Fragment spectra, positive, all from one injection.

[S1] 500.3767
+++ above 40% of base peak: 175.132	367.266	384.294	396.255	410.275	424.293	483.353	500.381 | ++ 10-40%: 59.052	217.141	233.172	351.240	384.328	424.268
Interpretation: Losses from the precursor: NH3 to 483.353. Formula: undetermined. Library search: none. Eluted at 459 s.

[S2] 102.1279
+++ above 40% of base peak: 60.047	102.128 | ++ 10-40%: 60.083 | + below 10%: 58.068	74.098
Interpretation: Ion formula probably C6H16N+. Eluted at 591 s.

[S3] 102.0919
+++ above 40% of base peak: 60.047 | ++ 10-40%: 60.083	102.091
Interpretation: Ion formula probably C5H12NO+. Some main peaks are unassigned, so the spectrum may be mixed. Eluted at 991 s.

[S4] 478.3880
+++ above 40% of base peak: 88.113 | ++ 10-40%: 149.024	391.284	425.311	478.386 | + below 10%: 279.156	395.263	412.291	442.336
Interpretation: Ion formula probably C29H52NO4+. Confidence 0.83. Eluted at 454 s.
Peak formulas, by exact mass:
  88.113 C5H14N+
  149.024 C8H5O3+
  391.284 C24H39O4+ loss of C5H13N
  478.386 C29H52NO4+ precursor

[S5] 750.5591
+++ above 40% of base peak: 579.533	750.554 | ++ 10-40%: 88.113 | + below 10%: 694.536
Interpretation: Small ions: 88.113 C5H14N+. Ranked ion formulas (unconfirmed): C40H81NO9P+ 0.12. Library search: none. Eluted at 459 s.

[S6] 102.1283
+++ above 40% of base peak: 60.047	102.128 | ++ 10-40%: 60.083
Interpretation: Ion formula probably C6H16N+. Eluted at 407 s.

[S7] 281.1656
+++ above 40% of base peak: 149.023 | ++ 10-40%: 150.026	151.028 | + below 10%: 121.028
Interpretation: C16H23O4+; most likely C16H22O4 as [M+H]+. No structure assigned. What was isolated is the M+2 isotope of that ion. Confidence 0.80. Eluted at 453 s.

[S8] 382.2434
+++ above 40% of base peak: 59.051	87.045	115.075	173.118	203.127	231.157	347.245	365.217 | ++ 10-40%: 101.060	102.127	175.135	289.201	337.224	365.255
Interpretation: Losses from the precursor: NH3 to 365.217. Small ions: 102.127 C6H16N+, 87.045 C4H7O2+. Formula: undetermined. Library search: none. Eluted at 451 s.

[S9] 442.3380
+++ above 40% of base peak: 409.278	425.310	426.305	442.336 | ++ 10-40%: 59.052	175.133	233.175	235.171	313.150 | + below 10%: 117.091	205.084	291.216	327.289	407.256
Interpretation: Losses from the precursor: NH3 to 425.310. Formula: undetermined. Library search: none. Eluted at 408 s.

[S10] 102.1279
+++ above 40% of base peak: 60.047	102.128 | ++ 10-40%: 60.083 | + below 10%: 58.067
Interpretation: Ion formula probably C6H16N+. Eluted at 443 s.

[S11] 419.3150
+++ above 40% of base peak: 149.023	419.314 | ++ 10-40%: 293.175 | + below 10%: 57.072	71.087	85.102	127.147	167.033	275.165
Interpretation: [M+H]+ of C26H42O4; probably Diisononyl phthalate, CC(C)CCCCCCOC(=O)c1ccccc1C(=O)OCCCCCCC(C)C or a near isomer. Likely class: Benzene and substituted derivatives. Confidence 0.76. Eluted at 264 s.
Ranked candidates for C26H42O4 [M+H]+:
  Diisononyl phthalate, CC(C)CCCCCCOC(=O)c1ccccc1C(=O)OCCCCCCC(C)C (0.76)
  Bis(3,5,5-trimethylhexyl) phthalate, CC(CCOC(=O)c1ccccc1C(=O)OCCC(C)CC(C)(C)C)CC(C)(C)C (0.08)
  other (0.16)
Peak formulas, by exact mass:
  85.102 C6H13+
  127.147 C9H19+
  149.023 C8H5O3+
  167.033 C8H7O4+
  275.165 C17H23O3+ loss of C9H20O
  293.175 C17H25O4+ loss of C9H18
  419.314 C26H43O4+ precursor

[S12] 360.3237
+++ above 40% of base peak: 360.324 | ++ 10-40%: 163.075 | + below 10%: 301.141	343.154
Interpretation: Ion formula probably C22H43NNaO+. A better scan would help confirm this. Eluted at 239 s.

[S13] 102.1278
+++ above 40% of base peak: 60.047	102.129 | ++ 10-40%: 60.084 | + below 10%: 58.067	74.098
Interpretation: Ion formula probably C6H16N+. Eluted at 466 s.

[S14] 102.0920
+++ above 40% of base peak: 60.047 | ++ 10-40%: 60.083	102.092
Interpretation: Ion formula probably C5H12NO+. Some main peaks are unassigned, so the spectrum may be mixed. Eluted at 1011 s.

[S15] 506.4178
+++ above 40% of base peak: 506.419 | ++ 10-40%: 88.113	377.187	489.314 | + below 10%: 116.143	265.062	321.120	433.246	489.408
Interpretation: Small ions: 116.143 C7H18N+, 88.113 C5H14N+. Formula: undetermined. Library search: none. Eluted at 281 s.

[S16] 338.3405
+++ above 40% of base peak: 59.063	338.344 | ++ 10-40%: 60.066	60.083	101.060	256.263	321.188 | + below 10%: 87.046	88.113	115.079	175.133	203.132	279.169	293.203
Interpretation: Ion formula probably C22H44NO+. May be an in-source fragment. Eluted at 215 s.

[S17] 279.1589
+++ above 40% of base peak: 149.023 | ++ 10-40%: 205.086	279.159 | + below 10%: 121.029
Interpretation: Tentatively Dibutyl phthalate, CCCCOC(=O)c1ccccc1C(=O)OCCCC or a related isomer (C16H22O4, [M+H]+). Confidence 0.52. Eluted at 443 s.
Ranked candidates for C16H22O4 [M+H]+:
  Octyl hydrogen phthalate, CCCCCCCCOC(=O)c1ccccc1C(=O)O (0.30)
  Dibutyl phthalate, CCCCOC(=O)c1ccccc1C(=O)OCCCC (0.12)
  Diisobutyl phthalate, CC(C)COC(=O)c1ccccc1C(=O)OCC(C)C (0.06)
  Butyl isobutyl phthalate, CCCCOC(=O)c1ccccc1C(=O)OCC(C)C (0.04)
  other (0.48)
Peak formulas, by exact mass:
  121.029 C7H5O2+ loss of C9H18O2
  149.023 C8H5O3+ loss of C8H18O
  205.086 C12H13O3+ loss of C4H10O
  279.159 C16H23O4+ precursor

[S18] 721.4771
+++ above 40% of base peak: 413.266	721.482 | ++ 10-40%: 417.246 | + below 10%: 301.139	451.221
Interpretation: Ranked ion formulas (unconfirmed): C39H71NaO8P+ 0.24; C41H70O8P+ 0.14; C36H70N2O10P+ 0.08. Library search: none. Eluted at 586 s.

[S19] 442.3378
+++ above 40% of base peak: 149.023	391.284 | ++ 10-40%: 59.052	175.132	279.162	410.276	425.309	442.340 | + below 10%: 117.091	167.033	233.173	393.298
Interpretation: Ion formula probably C21H48NO8+. A better scan would help confirm this. Eluted at 383 s.

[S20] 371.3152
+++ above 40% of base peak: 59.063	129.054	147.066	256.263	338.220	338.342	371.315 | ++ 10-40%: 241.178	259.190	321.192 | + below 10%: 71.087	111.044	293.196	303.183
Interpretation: The ion is C22H43O4+. Eluted at 215 s.

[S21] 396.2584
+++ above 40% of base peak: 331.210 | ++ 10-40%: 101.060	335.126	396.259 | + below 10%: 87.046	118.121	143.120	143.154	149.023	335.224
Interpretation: Small ions: 143.154 C8H19N2+, 118.121 C6H16NO+. Formula: undetermined. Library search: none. Eluted at 448 s.

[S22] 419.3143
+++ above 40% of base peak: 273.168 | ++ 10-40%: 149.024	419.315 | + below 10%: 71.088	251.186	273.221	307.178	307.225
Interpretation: The ion is C26H43O4+. A better scan would help confirm this. Some main peaks are unassigned, so the spectrum may be mixed. Eluted at 410 s.

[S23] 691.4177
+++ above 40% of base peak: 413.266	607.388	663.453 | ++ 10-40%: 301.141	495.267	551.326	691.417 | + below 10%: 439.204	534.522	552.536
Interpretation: The ion is C40H60NaO8+. A better scan would help confirm this. Some main peaks are unassigned, so the spectrum may be mixed. Eluted at 465 s.

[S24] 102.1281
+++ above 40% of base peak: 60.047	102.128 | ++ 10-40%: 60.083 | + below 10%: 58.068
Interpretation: Ion formula probably C6H16N+. Eluted at 476 s.

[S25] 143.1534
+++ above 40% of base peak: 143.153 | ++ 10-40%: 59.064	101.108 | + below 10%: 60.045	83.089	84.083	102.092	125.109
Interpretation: Small ions: 101.108 C5H13N2+. Formula: undetermined. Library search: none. Eluted at 448 s.

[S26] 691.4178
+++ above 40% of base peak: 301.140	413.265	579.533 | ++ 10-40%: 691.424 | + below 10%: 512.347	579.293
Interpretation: Ion formula probably C40H60NaO8+. Confidence 0.68. Eluted at 398 s.
Peak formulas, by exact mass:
  301.140 C16H22NaO4+
  579.293 C32H44NaO8+ loss of C8H16
  691.424 C40H60NaO8+ precursor

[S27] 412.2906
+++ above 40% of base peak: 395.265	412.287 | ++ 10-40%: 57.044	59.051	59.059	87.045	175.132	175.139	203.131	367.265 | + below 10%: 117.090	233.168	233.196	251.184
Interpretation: Ion formula probably C19H42NO8+. Confidence 0.55. Eluted at 1027 s.
Peak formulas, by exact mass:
  87.045 C4H7O2+
  117.090 C6H13O2+
  175.132 C9H19O3+
  251.184 C12H27O5+ loss of C7H15NO3
  395.265 C19H39O8+ loss of NH3
  412.287 C19H42NO8+ precursor

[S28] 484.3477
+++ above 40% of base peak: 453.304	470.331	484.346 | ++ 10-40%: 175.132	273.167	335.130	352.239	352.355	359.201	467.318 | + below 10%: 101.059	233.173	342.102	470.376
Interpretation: Losses from the precursor: NH3 to 467.318, CH5N to 453.304. Formula: undetermined. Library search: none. Eluted at 421 s.

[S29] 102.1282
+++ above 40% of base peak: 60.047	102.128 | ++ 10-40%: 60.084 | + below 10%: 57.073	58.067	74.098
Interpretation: Ion formula probably C6H16N+. Eluted at 566 s.

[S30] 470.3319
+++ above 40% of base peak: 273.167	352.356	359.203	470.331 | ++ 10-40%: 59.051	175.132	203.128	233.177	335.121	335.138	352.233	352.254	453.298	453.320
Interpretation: Formula: undetermined. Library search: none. Eluted at 420 s.

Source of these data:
Organism or sample type: Mus musculus
Material: lipid standards
Run type: standard
Method: QTOF positive mode
Project: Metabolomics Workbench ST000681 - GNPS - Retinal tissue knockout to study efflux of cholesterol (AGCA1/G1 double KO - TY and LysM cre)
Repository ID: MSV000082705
